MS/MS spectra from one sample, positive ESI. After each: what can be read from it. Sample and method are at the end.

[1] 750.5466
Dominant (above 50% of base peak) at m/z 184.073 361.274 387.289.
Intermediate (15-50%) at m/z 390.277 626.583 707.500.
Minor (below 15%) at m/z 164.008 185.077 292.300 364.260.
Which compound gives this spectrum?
No annotation. Observed at 4729 s.

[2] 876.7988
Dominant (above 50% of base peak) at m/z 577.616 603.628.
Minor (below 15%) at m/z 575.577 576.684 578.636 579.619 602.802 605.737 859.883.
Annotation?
The ion is C55H106NO6+. Likely class: Glycerolipids. A better scan would help confirm this. Confidence 0.98. Observed at 4777 s.
Fragment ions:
- 575.577 = C39H75O2+

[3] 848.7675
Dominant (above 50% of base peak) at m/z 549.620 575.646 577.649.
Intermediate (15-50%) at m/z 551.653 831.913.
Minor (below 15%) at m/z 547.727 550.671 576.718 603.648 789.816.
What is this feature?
Tentative composition C53H102NO6+. Confidence 0.79. Observed at 4794 s.
Fragment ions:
- 575.646 = C41H83+

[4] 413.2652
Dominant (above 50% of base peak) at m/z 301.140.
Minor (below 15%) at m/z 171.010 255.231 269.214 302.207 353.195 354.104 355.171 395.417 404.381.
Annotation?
[M+Na]+ of C24H38O4; a weak lead is Diisooctyl phthalate, CC(C)CCCCCOC(=O)c1ccccc1C(=O)OCCCCCC(C)C or something close to it. Likely class: Benzene and substituted derivatives. Confidence 0.55. Observed at 4836 s.
Possible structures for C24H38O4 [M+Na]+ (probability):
- Dioctyl Phthalate, CCCCCCCCOC(=O)c1ccccc1C(=O)OCCCCCCCC (30%)
- Diisooctyl phthalate, CC(C)CCCCCOC(=O)c1ccccc1C(=O)OCCCCCC(C)C (7%)
- CCCCCCC(C)OC(=O)c1ccccc1C(=O)OC(C)CCCCCC (3%)
- none of these (60%)
Fragment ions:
- 301.140 = C16H22NaO4+

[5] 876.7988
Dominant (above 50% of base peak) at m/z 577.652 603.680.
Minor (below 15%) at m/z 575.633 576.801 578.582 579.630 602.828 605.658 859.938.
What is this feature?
Tentative composition C55H106NO6+. Confidence 0.56. Observed at 4839 s.
Fragment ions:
- 603.680 = C43H87+
- 605.658 = C42H85O+

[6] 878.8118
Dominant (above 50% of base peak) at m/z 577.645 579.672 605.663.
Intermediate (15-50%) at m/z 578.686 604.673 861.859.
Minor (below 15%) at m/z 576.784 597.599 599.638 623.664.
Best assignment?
The ion is C55H108NO6+. A better scan would help confirm this. Observed at 4857 s.

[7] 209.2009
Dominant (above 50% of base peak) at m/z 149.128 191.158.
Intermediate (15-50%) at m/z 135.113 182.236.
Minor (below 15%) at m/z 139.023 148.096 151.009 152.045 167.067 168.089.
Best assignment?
No confident match or formula. Observed at 4875 s.

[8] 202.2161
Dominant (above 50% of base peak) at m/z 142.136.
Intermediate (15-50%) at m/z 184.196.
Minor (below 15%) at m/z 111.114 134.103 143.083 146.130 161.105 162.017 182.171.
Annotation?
Tentative composition C12H28NO+. Confidence 0.80. Observed at 4906 s.

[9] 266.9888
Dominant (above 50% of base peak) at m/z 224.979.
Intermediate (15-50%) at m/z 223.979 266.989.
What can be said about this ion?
Likely inorganic or metal-containing ion. Confidence 0.80. Observed at 5003 s.

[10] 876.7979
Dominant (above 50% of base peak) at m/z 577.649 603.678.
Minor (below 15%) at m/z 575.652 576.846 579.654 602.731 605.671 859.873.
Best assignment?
Tentative composition C55H106NO6+. Confidence 0.56. Observed at 5026 s.
Fragment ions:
- 603.678 = C43H87+

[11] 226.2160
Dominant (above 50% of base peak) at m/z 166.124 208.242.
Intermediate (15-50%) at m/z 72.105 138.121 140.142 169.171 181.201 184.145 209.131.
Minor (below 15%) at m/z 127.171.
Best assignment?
Tentative composition C14H28NO+. Another ion of the same compound would help confirm this. Some main peaks are unassigned, so the spectrum may be mixed. Observed at 5038 s.

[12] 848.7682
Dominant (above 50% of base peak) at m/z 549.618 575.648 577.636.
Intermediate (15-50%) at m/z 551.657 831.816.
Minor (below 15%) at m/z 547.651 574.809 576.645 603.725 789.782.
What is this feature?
The ion is C53H102NO6+. Likely class: Glycerolipids. A better scan would help confirm this. Confidence 0.98. Observed at 5040 s.
Fragment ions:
- 575.648 = C41H83+
- 576.645 = C40H82N+

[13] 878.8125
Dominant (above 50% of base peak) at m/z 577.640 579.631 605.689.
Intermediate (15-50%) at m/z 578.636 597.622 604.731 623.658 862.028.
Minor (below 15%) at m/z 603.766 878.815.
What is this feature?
The ion is C55H108NO6+. A better scan would help confirm this. Observed at 5078 s.

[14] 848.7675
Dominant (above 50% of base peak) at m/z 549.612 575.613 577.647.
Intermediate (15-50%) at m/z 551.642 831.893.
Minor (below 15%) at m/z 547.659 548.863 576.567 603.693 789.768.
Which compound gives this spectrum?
Ion C53H102NO6+, likely [M+NH4]+ of C53H98O6; structure open. Observed at 5103 s.

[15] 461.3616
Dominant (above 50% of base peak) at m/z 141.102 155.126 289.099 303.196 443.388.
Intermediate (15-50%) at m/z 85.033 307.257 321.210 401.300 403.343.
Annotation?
Tentative composition C29H49O4+. Some main peaks are unassigned, so the spectrum may be mixed. Observed at 5177 s.

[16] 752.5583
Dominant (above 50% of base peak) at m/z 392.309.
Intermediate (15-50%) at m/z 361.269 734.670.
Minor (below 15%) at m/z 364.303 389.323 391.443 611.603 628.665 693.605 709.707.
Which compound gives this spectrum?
Tentative composition C43H79NO7P+. Confidence 0.72. Observed at 5203 s.

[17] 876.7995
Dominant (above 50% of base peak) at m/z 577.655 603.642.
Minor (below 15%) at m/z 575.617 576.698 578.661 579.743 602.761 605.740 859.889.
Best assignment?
The ion is C55H106NO6+. A better scan would help confirm this. Observed at 5212 s.

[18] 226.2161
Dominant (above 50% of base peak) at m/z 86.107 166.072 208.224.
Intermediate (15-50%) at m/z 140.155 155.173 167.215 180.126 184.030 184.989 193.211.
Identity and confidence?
Tentative composition C14H28NO+. Another ion of the same compound would help confirm this. Some main peaks are unassigned, so the spectrum may be mixed. Observed at 5350 s.

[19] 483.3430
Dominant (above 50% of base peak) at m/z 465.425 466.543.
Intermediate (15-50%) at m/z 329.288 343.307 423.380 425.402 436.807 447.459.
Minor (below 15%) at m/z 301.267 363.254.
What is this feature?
The ion is C29H48NaO4+. Another ion of the same compound would help confirm this. Some main peaks are unassigned, so the spectrum may be mixed. Observed at 5382 s.

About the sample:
Organism or sample type: Papio anubis
Instrument: LTQ Orbitrap Velos (Thermo Scientific)
Preparation in this study: Lipid extraction from fetal left ventricle tissue; nanoACQUITY UPLC HSS T3 reverse-phase column, positive ESI, LTQ Orbitrap Velos, m/z 200-2000.
Study design: Study of how moderate maternal nutrient restriction causing intrauterine growth restriction affects fetal baboon cardiac tissue. Lipidomics of fetal heart tissue was done, with fetuses from control-fed or 70% diet-restricted mothers.
This injection: material: fetal cardiac tissue
Title: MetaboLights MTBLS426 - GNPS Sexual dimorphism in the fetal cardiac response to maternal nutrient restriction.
